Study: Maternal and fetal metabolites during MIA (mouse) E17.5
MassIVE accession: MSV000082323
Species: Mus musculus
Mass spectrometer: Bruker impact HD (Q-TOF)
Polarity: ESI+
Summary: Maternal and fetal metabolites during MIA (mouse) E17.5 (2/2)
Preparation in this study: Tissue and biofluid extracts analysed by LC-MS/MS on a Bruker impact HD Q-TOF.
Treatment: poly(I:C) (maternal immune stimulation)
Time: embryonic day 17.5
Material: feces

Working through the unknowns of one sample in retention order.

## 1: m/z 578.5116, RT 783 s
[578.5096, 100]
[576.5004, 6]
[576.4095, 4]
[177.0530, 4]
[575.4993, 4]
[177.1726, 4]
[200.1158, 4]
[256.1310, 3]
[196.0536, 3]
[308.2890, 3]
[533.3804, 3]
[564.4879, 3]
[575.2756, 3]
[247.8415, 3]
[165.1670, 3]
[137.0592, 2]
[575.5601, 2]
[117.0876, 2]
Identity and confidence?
Ion formula probably C34H69NNaO4+. Another ion of the same compound would help confirm this.

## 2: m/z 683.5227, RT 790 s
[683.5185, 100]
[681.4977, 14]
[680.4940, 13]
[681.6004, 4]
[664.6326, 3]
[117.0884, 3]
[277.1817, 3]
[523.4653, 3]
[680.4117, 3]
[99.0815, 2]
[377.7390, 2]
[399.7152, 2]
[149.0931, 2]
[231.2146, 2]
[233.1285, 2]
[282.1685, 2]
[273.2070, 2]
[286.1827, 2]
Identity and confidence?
No formula scored well. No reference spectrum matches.

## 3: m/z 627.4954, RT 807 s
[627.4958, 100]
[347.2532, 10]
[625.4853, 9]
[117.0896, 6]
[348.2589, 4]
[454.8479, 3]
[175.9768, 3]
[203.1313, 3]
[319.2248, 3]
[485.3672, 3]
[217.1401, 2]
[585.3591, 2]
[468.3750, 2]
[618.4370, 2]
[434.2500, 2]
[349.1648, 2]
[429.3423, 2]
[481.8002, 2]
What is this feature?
Ion formula probably C40H67O5+.

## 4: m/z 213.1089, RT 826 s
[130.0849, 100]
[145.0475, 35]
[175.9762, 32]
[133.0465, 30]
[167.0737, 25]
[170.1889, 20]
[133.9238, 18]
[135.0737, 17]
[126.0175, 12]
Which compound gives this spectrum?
No formula scored well. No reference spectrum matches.

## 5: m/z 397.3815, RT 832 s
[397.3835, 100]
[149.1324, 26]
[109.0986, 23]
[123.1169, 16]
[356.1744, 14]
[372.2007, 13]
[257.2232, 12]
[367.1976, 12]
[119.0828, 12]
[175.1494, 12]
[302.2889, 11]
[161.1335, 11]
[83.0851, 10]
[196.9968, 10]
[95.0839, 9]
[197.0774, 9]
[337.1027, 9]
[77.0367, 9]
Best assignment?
Ion formula probably C29H49+.

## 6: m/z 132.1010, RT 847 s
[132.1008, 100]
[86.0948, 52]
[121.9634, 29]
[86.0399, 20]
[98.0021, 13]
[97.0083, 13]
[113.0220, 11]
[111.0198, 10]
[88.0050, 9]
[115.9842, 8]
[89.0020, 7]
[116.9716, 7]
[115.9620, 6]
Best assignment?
Ion formula C6H14NO2+; adduct and structure open.

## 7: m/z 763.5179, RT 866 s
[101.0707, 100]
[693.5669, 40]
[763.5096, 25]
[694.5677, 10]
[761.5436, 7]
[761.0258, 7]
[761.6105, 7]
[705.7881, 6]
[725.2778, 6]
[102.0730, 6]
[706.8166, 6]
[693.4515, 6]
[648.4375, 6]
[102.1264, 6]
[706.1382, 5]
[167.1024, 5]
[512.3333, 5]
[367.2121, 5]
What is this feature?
Fragments with one fitting formula: 102.1264 C6H16N+, 101.0707 C4H9N2O+. No formula scored well. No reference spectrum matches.

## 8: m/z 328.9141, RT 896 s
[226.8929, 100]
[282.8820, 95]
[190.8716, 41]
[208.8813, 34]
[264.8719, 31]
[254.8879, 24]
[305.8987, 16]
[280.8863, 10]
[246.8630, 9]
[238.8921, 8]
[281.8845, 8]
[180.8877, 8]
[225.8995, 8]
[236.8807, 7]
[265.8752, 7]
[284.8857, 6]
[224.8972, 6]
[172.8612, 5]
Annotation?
Likely inorganic or metal-containing ion.

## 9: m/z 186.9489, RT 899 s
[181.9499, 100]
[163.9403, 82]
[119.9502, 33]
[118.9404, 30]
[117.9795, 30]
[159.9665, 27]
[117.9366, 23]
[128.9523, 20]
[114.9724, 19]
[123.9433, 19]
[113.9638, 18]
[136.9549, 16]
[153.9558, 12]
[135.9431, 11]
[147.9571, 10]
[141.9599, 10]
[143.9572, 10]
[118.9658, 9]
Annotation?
Likely inorganic or metal-containing ion.

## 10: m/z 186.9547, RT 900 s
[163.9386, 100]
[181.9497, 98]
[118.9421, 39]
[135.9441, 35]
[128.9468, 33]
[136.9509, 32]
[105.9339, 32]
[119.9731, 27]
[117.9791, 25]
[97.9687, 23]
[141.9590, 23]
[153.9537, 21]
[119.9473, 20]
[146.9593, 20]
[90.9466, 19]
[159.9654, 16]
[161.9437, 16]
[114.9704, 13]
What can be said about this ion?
Likely inorganic or metal-containing ion.

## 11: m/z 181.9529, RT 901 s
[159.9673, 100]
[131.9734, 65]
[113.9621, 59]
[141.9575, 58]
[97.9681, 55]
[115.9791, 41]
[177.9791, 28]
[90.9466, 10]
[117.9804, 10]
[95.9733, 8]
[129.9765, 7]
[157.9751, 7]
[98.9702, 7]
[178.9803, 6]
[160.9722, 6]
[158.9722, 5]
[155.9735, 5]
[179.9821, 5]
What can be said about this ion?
Likely inorganic or metal-containing ion.
